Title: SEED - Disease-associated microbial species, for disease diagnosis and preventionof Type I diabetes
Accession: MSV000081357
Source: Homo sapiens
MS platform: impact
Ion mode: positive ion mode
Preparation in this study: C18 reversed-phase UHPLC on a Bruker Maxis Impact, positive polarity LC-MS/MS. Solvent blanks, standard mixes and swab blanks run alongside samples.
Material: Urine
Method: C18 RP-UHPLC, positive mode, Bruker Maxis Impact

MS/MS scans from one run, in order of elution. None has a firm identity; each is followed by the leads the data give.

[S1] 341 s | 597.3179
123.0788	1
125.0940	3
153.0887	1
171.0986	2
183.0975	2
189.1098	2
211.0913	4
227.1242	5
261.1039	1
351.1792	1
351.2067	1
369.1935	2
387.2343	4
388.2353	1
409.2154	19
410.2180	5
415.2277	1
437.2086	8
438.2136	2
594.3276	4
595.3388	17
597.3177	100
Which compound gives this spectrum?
Best ion formula, uncertain: C29H50NaO11+. A better scan would help confirm this.

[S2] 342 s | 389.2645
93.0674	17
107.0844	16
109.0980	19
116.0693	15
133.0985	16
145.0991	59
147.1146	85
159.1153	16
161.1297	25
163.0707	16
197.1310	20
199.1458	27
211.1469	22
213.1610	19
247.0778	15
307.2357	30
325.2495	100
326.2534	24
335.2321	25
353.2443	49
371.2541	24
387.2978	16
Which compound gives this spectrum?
The ion is C24H37O4+. A better scan would help confirm this. Much of the strong signal is not assigned to this ion.

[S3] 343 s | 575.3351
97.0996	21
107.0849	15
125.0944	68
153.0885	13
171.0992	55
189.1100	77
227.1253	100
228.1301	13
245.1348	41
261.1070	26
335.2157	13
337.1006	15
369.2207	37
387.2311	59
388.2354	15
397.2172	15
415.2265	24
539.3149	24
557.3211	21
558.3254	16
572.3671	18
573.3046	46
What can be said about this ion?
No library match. No formula scored well. Precursor loses H2O to 557.3211, 2 H2O to 539.3149. By mass alone: 97.0996 C7H13+.

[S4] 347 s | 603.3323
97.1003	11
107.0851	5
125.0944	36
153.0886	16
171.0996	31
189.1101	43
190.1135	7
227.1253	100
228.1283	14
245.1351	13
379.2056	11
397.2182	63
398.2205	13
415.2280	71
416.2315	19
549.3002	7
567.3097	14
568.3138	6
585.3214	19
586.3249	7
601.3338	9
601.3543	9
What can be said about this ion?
Best ion formula, uncertain: C30H51O12+. A better scan would help confirm this. Much of the strong signal is not assigned to this ion.

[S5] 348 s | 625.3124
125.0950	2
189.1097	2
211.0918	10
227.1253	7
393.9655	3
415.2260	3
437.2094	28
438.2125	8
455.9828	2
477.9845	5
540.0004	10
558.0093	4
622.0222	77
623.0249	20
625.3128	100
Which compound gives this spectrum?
Best ion formula, uncertain: C30H50NaO12+. A better scan would help confirm this. Much of the strong signal is not assigned to this ion.

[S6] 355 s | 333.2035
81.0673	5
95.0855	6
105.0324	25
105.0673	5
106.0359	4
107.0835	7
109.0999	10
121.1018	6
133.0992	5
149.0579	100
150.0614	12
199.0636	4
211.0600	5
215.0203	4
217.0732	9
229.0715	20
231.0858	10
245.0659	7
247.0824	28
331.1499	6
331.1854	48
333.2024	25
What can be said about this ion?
Best ion formula, uncertain: C20H29O4+. A better scan would help confirm this. Much of the strong signal is not assigned to this ion.

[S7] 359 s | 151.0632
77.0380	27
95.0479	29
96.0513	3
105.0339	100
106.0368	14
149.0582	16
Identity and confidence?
C6H7N4O+; most likely C6H6N4O as [M+H]+. No structure assigned. A better scan would help confirm this.

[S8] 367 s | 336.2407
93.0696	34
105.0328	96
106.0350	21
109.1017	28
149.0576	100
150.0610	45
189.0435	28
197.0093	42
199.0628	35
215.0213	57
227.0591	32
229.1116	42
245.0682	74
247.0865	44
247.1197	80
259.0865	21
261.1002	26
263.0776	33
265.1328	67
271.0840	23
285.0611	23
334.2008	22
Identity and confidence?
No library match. No formula scored well.

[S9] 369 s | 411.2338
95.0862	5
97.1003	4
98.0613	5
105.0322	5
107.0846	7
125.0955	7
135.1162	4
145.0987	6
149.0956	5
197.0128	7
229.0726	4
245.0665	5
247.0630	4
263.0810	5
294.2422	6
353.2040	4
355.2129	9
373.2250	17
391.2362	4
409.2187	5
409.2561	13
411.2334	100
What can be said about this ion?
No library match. No formula scored well. By mass alone: 97.1003 C7H13+, 95.0862 C7H11+.

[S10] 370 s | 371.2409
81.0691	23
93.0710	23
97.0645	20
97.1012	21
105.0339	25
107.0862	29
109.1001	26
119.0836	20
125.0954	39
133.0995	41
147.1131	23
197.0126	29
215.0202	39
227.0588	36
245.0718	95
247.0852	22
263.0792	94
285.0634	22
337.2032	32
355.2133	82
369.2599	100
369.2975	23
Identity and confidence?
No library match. No formula scored well. By mass alone: 107.0862 C8H11+, 97.1012 C7H13+, 93.0710 C7H9+.

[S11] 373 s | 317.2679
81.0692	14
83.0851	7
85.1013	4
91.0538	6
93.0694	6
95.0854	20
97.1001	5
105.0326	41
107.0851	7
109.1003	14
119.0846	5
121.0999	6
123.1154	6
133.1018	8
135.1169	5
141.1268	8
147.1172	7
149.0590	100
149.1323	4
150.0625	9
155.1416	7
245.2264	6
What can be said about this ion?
The ion is C18H37O4+.

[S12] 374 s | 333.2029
95.0853	6	C7H11+
105.0332	23	C7H5O+
107.0851	4	C8H11+
109.0996	4	C8H13+
121.1011	4
123.0797	4
149.0593	100	C9H9O2+ loss of C11H20O2
149.1301	4
150.0632	14
215.0222	5
215.0594	4
229.0727	6
231.0891	4
233.0724	4
247.0840	11
249.0607	6
261.0975	4
275.1019	5
311.1842	4
331.1683	7
331.2089	4
333.2020	11
Best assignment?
Best ion formula, uncertain: C20H29O4+. A better scan would help confirm this.

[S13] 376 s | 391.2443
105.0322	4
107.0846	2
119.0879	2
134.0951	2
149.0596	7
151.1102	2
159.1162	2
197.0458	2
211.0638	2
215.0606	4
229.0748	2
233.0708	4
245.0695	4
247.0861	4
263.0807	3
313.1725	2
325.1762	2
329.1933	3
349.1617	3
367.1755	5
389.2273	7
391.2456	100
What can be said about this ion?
The ion is C21H36NaO5+. This ion alone may not settle the call.

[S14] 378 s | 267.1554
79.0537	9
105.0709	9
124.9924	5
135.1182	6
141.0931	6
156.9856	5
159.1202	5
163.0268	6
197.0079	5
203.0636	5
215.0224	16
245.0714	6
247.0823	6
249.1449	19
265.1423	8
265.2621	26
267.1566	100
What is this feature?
Best ion formula, uncertain: C13H24NaO4+. A better scan would help confirm this.

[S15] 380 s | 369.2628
79.0547	15	C6H7+
81.0336	23	C5H5O+
81.0699	24	C6H9+
91.0542	18	C7H7+
93.0693	20	C7H9+
95.0490	27	C6H7O+
107.0841	20	C8H11+
109.1010	25	C8H13+
119.0843	16	C9H11+
125.0959	15	C8H13O+
133.1003	32	C10H13+
135.1163	18	C10H15+
145.1008	16	C11H13+
147.1172	25	C11H15+
151.1116	100	C10H15O+
161.1322	19	C12H17+
163.1112	14	C11H15O+
165.1265	34	C11H17O+
179.1423	20	C12H19O+ loss of C9H18O4
249.2209	18	C17H29O+ loss of C4H8O4
277.2150	56	C18H29O2+ loss of C3H8O3
369.2635	20	C21H37O5+ (precursor)
What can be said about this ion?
Likely the lipid MG 18:3;O (C21H36O5, [M+H]+).

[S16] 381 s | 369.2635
81.0334	16	C5H5O+
81.0698	13	C6H9+
91.0532	12	C7H7+
93.0695	14	C7H9+
95.0494	18	C6H7O+
95.0847	12	C7H11+
105.0694	11	C8H9+
107.0855	19	C8H11+
109.1005	16	C8H13+
121.1003	16	C9H13+
125.0963	11	C8H13O+
133.1006	18	C10H13+
135.1174	10	C10H15+
147.1163	21	C11H15+
151.1118	100	C10H15O+
161.1318	17	C12H17+
165.1277	27	C11H17O+
179.1446	14	C12H19O+ loss of C9H18O4
249.2204	19	C17H29O+ loss of C4H8O4
259.2059	10	C18H27O+ loss of C3H10O4
277.2157	49	C18H29O2+ loss of C3H8O3
369.2626	11	C21H37O5+ (precursor)
What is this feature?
Likely the lipid MG 18:3;O (C21H36O5, [M+H]+).

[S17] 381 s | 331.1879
91.0557	5	C7H7+
105.0333	24	C7H5O+
105.0703	3
106.0368	4
119.0489	47	C8H7O+
149.0594	100
150.0629	8
163.0752	54	C10H11O2+ loss of C8H17NaO2
164.0784	6
247.0848	3
311.1880	6
329.1952	4
331.1867	26	C18H28NaO4+ (precursor)
What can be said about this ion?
[M+Na]+ of C18H28O4; best candidate, uncertain: 2-(2-heptoxyethoxy)ethyl benzoate, CCCCCCCOCCOCCOC(=O)c1ccccc1.
Ranked candidates for C18H28O4 [M+Na]+: 2-(2-heptoxyethoxy)ethyl benzoate, CCCCCCCOCCOCCOC(=O)c1ccccc1, p=55%; other, p=45%

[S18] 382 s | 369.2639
81.0331	24	C5H5O+
81.0697	16	C6H9+
93.0696	14	C7H9+
95.0487	26	C6H7O+
105.0699	14	C8H9+
107.0854	16	C8H11+
109.1014	20	C8H13+
119.0857	12	C9H11+
121.1016	13	C9H13+
125.0963	12	C8H13O+
133.1007	27	C10H13+
135.1170	13	C10H15+
147.1179	21	C11H15+
149.1323	12	C11H17+
151.1118	100	C10H15O+
161.1327	18	C12H17+
165.1268	28	C11H17O+
179.1421	13	C12H19O+ loss of C9H18O4
231.2102	12	C17H27+ loss of C4H10O5
249.2212	19	C17H29O+ loss of C4H8O4
277.2167	62	C18H29O2+ loss of C3H8O3
369.2611	12	C21H37O5+ (precursor)
What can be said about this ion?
Likely the lipid MG 18:3;O (C21H36O5, [M+H]+).

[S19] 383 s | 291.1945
79.0549	13	C6H7+
81.0679	8
95.0493	15	C6H7O+ loss of C12H20O2
105.0692	10	C8H9+ loss of C10H18O3
107.0859	12	C8H11+ loss of C10H16O3
119.0893	10
121.1021	14	C9H13+ loss of C9H14O3
123.0443	16	C7H7O2+ loss of C11H20O
135.1176	8	C10H15+ loss of C8H12O3
145.0982	7
149.0919	14
151.1122	16	C10H15O+ loss of C8H12O2
165.0906	100	C10H13O2+ loss of C8H14O
166.0952	17
179.1040	12
179.1449	20	C12H19O+ loss of C6H8O2
185.0487	7
193.1230	65	C12H17O2+ loss of C6H10O
194.1250	9
245.0648	11
247.0878	8
291.1920	17
Best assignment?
Best ion formula, uncertain: C18H27O3+.

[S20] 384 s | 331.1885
81.0710	5	C6H9+
95.0845	7
105.0334	37	C7H5O+
107.0827	4
119.0866	4	C9H11+
133.0996	5
149.0598	100	C9H9O2+ loss of C9H19NaO2
150.0636	5
161.1326	4
163.0763	6	C10H11O2+ loss of C8H17NaO2
203.0600	3
209.0694	4
217.0743	3
220.0945	4
227.0573	4
245.0688	6
247.0884	4
263.0821	4
311.1594	3
311.1920	9
329.1967	6
331.1883	95	C18H28NaO4+ (precursor)
Best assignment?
[M+Na]+ of C18H28O4; best candidate, uncertain: 2-(2-heptoxyethoxy)ethyl benzoate, CCCCCCCOCCOCCOC(=O)c1ccccc1.
Ranked candidates for C18H28O4 [M+Na]+: 2-(2-heptoxyethoxy)ethyl benzoate, CCCCCCCOCCOCCOC(=O)c1ccccc1, p=54%; other, p=46%

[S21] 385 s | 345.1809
81.0706	3	C6H9+
95.0862	7	C7H11+
97.0999	3
105.0330	18
106.0364	3
107.0856	5	C8H11+
121.1003	5
135.1191	3
137.0989	3
147.1168	3	C11H15+ loss of C4H16NaO5P
149.0611	3	C9H9O2+ loss of C6H22NaO3P
163.0746	19
163.1125	5	C11H15O+ loss of C4H16NaO4P
209.0666	3
215.0456	8	C7H13NaO4P+ loss of C8H18O
217.0743	5
233.0559	20	C7H15NaO5P+ loss of C8H16
245.0708	5
289.1174	64	C11H23NaO5P+ loss of C4H8
290.1213	3
343.1906	3
345.1812	100	C15H31NaO5P+ (precursor)
Which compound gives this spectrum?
C15H31NaO5P+; most likely C15H31O5P as [M+Na]+. No structure assigned. Class: Organic phosphonic acids and derivatives. A better scan would help confirm this.
Ranked candidates for C15H31O5P [M+Na]+: butyl 3-dibutoxyphosphorylpropanoate, CCCCOC(=O)CCP(=O)(OCCCC)OCCCC, p=33%; butyl 2-dibutoxyphosphorylpropanoate, CCCCOC(=O)C(C)P(=O)(OCCCC)OCCCC, p=5%; other, p=62%

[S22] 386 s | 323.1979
109.0047	15	C2H6O3P+
136.9996	100	C3H6O4P+ loss of C12H26O
155.0106	11	C3H8O5P+ loss of C12H24
211.0722	4
Identity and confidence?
Likely butyl 3-dibutoxyphosphorylpropanoate, CCCCOC(=O)CCP(=O)(OCCCC)OCCCC (C15H31O5P, [M+H]+). Class: Organic phosphonic acids and derivatives.
Ranked candidates for C15H31O5P [M+H]+: butyl 3-dibutoxyphosphorylpropanoate, CCCCOC(=O)CCP(=O)(OCCCC)OCCCC, p=72%; other, p=28%
